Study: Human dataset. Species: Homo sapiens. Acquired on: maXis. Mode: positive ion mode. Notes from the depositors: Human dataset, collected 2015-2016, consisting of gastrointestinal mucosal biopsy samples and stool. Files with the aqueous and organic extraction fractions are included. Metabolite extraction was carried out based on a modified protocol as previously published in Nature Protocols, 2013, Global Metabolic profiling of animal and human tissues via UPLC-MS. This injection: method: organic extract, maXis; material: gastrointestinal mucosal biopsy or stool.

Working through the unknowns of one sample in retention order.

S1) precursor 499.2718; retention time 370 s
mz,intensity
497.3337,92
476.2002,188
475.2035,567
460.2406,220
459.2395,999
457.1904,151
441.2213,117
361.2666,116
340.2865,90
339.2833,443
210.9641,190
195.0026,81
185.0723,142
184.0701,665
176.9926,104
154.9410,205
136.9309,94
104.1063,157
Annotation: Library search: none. No confident formula. Small ions: 104.1063 C5H14NO+.

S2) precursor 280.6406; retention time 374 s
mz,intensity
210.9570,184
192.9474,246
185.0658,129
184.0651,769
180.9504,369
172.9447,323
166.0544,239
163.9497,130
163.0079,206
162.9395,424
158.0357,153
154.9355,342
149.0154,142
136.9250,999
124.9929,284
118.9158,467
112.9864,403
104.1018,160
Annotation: Reads as inorganic or metal-containing ion. (p = 0.80)

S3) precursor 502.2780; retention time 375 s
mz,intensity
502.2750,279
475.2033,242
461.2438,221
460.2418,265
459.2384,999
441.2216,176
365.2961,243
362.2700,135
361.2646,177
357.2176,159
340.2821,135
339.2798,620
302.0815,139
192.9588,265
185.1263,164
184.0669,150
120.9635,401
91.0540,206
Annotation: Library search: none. No confident formula. Small ions: 91.0540 C7H7+.
